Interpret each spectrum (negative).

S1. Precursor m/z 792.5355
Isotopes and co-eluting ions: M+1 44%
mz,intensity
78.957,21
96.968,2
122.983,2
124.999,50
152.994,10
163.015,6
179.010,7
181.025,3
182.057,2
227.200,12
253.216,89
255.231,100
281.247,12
[M-H]- of C41H80NO11P; a weak lead is CCCCCCCCCCCCCCCC(=O)OCC(COP(=O)(O)OCCNC(=O)OCCOC)OC(=O)CCCCCCCCCCCCCCC or something close to it. Retention time: 188 s. CE 35.
Peak formulas, by exact mass: 281.247 = C18H33O2-; 255.231 = C16H31O2-; 253.216 = C16H29O2-; 227.200 = C14H27O2-
Possible structures for C41H80NO11P [M-H]- (probability): CCCCCCCCCCCCCCCC(=O)OCC(COP(=O)(O)OCCNC(=O)OCCOC)OC(=O)CCCCCCCCCCCCCCC, p=0.51; none of these, p=0.49

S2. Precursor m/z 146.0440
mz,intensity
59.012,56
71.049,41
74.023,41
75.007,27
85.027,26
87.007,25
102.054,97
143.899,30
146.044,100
Ion formula C5H8NO4-; adduct and structure open. May be an in-source fragment. The spectrum may be mixed. Retention time: 208 s. CE 35.

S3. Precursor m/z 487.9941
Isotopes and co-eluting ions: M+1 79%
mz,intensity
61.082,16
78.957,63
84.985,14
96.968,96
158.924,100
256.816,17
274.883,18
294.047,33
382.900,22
Likely inorganic or metal-containing ion. Retention time: 555 s. CE 35.

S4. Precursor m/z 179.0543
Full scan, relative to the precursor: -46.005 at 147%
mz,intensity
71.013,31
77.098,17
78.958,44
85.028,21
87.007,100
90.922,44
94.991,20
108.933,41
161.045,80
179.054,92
Mass differences fit H2O to 161.045. Small ions: 71.013 C3H3O2-. Retention time: 665 s. CE 35.

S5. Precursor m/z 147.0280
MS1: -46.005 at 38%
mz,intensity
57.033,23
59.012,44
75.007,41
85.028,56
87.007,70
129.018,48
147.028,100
Ion formula C5H7O5-; adduct and structure open. Retention time: 792 s. CE 35.

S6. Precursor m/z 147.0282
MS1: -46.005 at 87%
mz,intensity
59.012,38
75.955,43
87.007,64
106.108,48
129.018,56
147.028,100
Ion formula probably C5H7O5-. A better scan would help confirm this. Retention time: 915 s. CE 35.

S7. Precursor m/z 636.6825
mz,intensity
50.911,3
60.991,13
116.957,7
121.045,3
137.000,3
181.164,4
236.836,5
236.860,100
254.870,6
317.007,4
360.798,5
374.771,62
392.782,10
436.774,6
Likely inorganic or metal-containing ion. Retention time: 1149 s. CE 35.

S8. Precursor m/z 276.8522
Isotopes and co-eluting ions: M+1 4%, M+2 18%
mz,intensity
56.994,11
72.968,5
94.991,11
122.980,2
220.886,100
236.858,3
Likely inorganic or metal-containing ion. Retention time: 1163 s. CE 35.

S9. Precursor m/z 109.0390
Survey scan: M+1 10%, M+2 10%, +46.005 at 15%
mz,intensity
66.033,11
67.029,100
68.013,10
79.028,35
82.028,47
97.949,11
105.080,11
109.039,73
Mass differences fit HCN to 82.028, CH2O to 79.028, C2H2O to 67.029, HNCO to 66.033. Retention time: 1332 s. CE 35.

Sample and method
Sample origin: Mus musculus
Instrument: Thermo Q Exactive Orbitrap
Study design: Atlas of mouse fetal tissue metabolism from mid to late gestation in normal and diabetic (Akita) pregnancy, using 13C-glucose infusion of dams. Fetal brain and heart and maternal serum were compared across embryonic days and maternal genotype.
Run details: health: normal pregnancy (euglycemic); genotype: wild type dam; treatment: 13C-glucose infusion of dam for 3 hours; material: fetal brain; time: embryonic day 15
Study: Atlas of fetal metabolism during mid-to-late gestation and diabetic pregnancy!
